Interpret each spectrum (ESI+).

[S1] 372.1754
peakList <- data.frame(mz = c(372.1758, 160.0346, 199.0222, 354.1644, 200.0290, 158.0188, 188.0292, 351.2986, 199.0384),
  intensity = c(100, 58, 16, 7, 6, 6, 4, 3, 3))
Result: Formula candidates: C20H26N3O2S+, score 0.10. Neutral losses: H2O to 354.1644. Observed at 241 s.

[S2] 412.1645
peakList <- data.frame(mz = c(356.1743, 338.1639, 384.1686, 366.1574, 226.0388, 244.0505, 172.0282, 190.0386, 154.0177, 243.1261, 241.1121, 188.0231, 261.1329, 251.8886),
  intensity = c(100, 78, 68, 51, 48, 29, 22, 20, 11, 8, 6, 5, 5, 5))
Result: Neutral losses: CO to 384.1686, CH2O2 to 366.1574, C2H2O3 to 338.1639. Observed at 242 s.

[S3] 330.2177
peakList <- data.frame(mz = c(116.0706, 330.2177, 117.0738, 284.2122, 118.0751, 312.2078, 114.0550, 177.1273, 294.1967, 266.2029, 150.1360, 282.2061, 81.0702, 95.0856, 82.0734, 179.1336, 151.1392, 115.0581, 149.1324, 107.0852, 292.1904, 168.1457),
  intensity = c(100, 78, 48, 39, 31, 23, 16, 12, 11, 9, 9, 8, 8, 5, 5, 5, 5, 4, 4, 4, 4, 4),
  label = c("C5H10NO2+", "C19H28N3O2+ (precursor)", NA, "C18H26N3+", NA, "C19H26N3O+", "C5H8NO2+", "C12H17O+", "C19H24N3+", NA, NA, NA, "C6H9+", "C7H11+", NA, NA, NA, NA, "C11H17+", "C8H11+", NA, NA))
Result: Ion formula probably C19H28N3O2+. Observed at 243 s.

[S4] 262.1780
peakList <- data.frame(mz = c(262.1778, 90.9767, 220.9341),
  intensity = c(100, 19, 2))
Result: Likely inorganic or metal-containing ion. Observed at 247 s.

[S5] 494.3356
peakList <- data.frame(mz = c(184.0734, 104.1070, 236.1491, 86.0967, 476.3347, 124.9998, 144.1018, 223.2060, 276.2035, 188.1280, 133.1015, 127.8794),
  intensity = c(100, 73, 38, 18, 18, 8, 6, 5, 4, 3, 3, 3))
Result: Formula candidates: C28H45N3NaO3+, score 0.09. Fragments with one fitting formula: 144.1018 C7H14NO2+, 104.1070 C5H14NO+, 86.0967 C5H12N+. Observed at 275 s.

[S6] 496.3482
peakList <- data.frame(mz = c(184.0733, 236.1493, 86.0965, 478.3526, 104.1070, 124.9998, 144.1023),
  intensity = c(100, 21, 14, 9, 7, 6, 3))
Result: Fragments with one fitting formula: 104.1070 C5H14NO+, 86.0965 C5H12N+. Observed at 289 s.

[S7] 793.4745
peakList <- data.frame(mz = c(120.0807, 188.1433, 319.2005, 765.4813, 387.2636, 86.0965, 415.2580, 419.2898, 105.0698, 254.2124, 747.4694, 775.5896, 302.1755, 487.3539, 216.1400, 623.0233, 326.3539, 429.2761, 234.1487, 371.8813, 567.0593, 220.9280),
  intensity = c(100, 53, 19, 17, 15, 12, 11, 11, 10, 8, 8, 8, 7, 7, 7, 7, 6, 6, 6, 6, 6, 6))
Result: Neutral losses: CO to 765.4813. Fragments with one fitting formula: 120.0807 C8H10N+, 105.0698 C8H9+, 86.0965 C5H12N+. Observed at 332 s.

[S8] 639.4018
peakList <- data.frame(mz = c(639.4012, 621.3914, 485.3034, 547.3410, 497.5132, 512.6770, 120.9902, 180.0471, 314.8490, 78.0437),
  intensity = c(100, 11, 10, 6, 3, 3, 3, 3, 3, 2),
  label = c("C40H56NaO5+ (precursor)", "C40H54NaO4+", NA, NA, NA, NA, "C4H2NaO3+", NA, NA, NA))
Result: Ion C40H56NaO5+, likely [M+Na]+ of C40H56O5; structure open. Likely class: Prenol lipids. This scan alone may not settle the call. Observed at 332 s.
Chance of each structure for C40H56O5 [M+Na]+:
Fucoxanthinol, CC(C=C=C1C(C)(C)CC(O)CC1(C)O)=CC=CC(C)=CC=CC=C(C)C=CC=C(C)C(=O)CC12OC1(C)CC(O)CC2(C)C (23%)
Allenicmytiloxanthin, CC(C=C=C1C(C)(C)CC(O)CC1(C)O)=CC=CC(C)=CC=CC=C(C)C=CC=C(C)C(O)=CC(=O)C1(C)CC(O)CC1(C)C (3%)
other (74%)

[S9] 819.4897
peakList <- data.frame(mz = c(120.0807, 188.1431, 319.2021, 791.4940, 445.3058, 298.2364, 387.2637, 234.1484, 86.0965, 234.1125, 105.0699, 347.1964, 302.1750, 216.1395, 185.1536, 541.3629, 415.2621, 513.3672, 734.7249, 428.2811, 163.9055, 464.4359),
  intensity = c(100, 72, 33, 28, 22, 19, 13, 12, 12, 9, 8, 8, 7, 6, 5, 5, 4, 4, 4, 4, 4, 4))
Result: Neutral losses: CO to 791.4940. Fragments with one fitting formula: 120.0807 C8H10N+, 105.0699 C8H9+, 86.0965 C5H12N+. Observed at 381 s.

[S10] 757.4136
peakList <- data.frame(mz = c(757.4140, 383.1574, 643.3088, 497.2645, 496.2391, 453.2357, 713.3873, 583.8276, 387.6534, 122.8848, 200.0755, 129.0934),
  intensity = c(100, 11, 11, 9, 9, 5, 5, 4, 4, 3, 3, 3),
  label = c("C41H58N4NaO8+ (precursor)", NA, "C34H44N4NaO7+", NA, NA, NA, NA, NA, NA, NA, NA, NA))
Result: Ion C41H58N4NaO8+, likely [M+Na]+ of C41H58N4O8; structure open. Likely class: Peptidomimetics. Another ion of the same compound would help confirm this. Observed at 397 s.

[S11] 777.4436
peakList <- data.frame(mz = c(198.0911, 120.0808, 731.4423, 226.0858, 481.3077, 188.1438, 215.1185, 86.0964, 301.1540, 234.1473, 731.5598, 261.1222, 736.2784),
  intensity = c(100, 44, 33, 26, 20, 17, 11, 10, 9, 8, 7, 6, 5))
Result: Fragments with one fitting formula: 120.0808 C8H10N+, 86.0964 C5H12N+. Observed at 405 s.

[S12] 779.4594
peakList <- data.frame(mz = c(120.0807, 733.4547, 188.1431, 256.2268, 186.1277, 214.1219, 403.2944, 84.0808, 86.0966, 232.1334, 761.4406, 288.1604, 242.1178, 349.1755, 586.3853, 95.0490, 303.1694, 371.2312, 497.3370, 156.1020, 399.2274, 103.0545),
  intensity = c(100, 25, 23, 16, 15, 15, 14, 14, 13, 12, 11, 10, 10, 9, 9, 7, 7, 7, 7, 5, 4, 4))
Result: Neutral losses: CH2O2 to 733.4547. Fragments with one fitting formula: 120.0807 C8H10N+, 95.0490 C6H7O+, 86.0966 C5H12N+, 84.0808 C5H10N+. Observed at 407 s.

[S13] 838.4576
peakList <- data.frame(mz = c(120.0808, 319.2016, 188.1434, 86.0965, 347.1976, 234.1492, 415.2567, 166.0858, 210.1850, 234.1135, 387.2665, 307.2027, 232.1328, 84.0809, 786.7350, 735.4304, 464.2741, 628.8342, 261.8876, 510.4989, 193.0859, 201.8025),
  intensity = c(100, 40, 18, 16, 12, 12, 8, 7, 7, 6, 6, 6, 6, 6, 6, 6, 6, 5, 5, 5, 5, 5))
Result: Fragments with one fitting formula: 120.0808 C8H10N+, 86.0965 C5H12N+, 84.0809 C5H10N+. Observed at 414 s.

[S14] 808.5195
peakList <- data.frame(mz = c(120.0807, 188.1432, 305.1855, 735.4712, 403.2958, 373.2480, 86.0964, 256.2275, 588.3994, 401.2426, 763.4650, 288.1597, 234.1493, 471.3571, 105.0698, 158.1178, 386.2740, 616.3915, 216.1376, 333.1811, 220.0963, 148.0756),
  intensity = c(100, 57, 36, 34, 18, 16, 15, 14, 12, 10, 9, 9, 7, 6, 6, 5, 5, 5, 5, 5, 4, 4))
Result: Fragments with one fitting formula: 158.1178 C8H16NO2+, 120.0807 C8H10N+, 105.0698 C8H9+, 86.0964 C5H12N+. Observed at 450 s.

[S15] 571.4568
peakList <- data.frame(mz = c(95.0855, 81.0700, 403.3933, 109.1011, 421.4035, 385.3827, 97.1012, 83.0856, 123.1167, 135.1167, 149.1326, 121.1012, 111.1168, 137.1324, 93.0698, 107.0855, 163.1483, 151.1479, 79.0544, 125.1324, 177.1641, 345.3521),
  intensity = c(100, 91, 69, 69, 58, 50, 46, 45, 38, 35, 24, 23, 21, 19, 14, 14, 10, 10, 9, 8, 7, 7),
  label = c("C7H11+", "C6H9+", "C28H51O+", "C8H13+", "C28H53O2+", NA, "C7H13+", "C6H11+", "C9H15+", "C10H15+", "C11H17+", "C9H13+", "C8H15+", "C10H17+", "C7H9+", "C8H11+", "C12H19+", "C11H19+", "C6H7+", "C9H17+", "C13H21+", "C25H45+"))
Result: Ion formula probably C33H63O7+. Observed at 456 s.

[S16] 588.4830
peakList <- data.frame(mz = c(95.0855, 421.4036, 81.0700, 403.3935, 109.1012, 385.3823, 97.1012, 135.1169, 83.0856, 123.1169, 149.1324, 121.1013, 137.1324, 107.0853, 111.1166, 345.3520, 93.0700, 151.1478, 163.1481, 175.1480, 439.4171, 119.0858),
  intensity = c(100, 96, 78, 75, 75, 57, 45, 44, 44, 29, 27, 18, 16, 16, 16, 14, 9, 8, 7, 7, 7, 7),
  label = c("C7H11+", "C28H53O2+", "C6H9+", NA, "C8H13+", NA, "C7H13+", "C10H15+", "C6H11+", "C9H15+", "C11H17+", "C9H13+", "C10H17+", "C8H11+", "C8H15+", NA, "C7H9+", "C11H19+", "C12H19+", "C13H19+", NA, "C9H11+"))
Result: Ion formula probably C33H66NO7+. Observed at 457 s.

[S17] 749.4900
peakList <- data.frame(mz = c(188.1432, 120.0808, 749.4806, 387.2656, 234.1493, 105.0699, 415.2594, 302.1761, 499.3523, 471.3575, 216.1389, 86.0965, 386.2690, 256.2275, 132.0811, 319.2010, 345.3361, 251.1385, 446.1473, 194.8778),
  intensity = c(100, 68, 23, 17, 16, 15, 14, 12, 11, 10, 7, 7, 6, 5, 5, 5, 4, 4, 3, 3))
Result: Formula candidates: C48H65N2O5+, score 0.13. Fragments with one fitting formula: 132.0811 C9H10N+, 120.0808 C8H10N+, 105.0699 C8H9+, 86.0965 C5H12N+. Observed at 467 s.

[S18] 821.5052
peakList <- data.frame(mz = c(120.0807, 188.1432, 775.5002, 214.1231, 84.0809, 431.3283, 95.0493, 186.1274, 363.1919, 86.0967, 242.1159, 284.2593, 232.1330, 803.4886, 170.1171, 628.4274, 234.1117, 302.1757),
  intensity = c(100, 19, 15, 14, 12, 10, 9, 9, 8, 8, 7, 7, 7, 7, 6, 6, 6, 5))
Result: Neutral losses: CH2O2 to 775.5002. Fragments with one fitting formula: 120.0807 C8H10N+, 95.0493 C6H7O+, 86.0967 C5H12N+, 84.0809 C5H10N+. Observed at 477 s.

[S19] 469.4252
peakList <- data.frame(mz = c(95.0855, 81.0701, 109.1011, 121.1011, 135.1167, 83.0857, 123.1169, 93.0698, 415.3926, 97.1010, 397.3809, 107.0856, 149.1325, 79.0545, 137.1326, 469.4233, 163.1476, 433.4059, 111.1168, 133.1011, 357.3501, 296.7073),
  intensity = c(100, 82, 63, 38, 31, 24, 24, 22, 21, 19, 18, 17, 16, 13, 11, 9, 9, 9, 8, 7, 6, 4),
  label = c("C7H11+", "C6H9+", "C8H13+", "C9H13+", "C10H15+", "C6H11+", "C9H15+", "C7H9+", "C29H51O+", "C7H13+", "C29H49+", "C8H11+", "C11H17+", "C6H7+", "C10H17+", "C29H57O4+ (precursor)", "C12H19+", "C29H53O2+", "C8H15+", "C10H13+", "C26H45+", NA))
Result: Likely the lipid MG 26:1 (C29H56O4, [M+H]+). Observed at 484 s.

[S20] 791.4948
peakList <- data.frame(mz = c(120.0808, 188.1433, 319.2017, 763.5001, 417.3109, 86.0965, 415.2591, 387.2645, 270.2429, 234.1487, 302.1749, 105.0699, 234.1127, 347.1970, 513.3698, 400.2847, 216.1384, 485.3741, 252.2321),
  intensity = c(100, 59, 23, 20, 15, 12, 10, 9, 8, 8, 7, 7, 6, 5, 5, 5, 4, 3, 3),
  label = c("C8H10N+", "C13H18N+", "C18H27N2O3+", "C44H67N4O7+", "C25H41N2O3+", "C5H12N+", "C24H35N2O4+", "C23H35N2O3+", "C16H32NO2+", "C14H20NO2+", "C18H24NO3+", "C8H9+", "C13H16NO3+", "C19H27N2O4+", "C31H49N2O4+", "C25H38NO3+", NA, NA, NA))
Result: Ion formula probably C45H67N4O8+. Observed at 492 s.

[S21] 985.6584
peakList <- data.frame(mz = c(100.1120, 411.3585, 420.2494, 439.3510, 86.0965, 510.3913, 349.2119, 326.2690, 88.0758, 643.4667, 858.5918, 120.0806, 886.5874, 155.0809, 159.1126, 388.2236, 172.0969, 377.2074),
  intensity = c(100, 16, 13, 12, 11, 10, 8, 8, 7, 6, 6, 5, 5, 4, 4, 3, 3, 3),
  label = c("C6H14N+", "C24H47N2O3+", "C22H34N3O5+", NA, "C5H12N+", "C28H52N3O5+", NA, "C19H36NO3+", "C4H10NO+", NA, "C47H80N5O9+", "C8H10N+", "C48H80N5O10+", "C7H11N2O2+", "C7H15N2O2+", NA, NA, NA))
Result: [M+H]+ of C53H88N6O11; a weak lead is CCCCCCCCCCC1OC(=O)C(CC(C)C)N(C)C(=O)C(C(C)C)NC(=O)C(Cc2ccccc2)NC(=O)C(C(C)CC)OC(=O)C(C(C)OC)NC(=O)C(C)NC(=O)C(CC(C)C)NC1=O or something close to it. Likely class: Peptidomimetics. Observed at 504 s.
Chance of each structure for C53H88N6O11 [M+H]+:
CCCCCCCCCCC1OC(=O)C(CC(C)C)N(C)C(=O)C(C(C)C)NC(=O)C(Cc2ccccc2)NC(=O)C(C(C)CC)OC(=O)C(C(C)OC)NC(=O)C(C)NC(=O)C(CC(C)C)NC1=O (19%)
other (81%)

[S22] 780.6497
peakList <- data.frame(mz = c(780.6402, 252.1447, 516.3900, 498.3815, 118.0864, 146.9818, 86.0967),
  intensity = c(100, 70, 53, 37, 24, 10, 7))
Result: Fragments with one fitting formula: 118.0864 C5H12NO2+, 86.0967 C5H12N+. Observed at 523 s.

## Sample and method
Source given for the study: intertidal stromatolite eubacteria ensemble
Instrument: Q Exactive
Preparation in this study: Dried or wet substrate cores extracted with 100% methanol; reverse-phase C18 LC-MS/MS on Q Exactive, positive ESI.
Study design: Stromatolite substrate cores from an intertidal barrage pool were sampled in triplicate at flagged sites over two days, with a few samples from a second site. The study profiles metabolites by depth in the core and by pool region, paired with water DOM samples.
Sample metadata: method: C18 reverse phase, positive ESI, Q Exactive; core depth: bottom; time: day 1; extract: methanol (100%); material: stromatolite substrate core; setting: Middle of pool
Study: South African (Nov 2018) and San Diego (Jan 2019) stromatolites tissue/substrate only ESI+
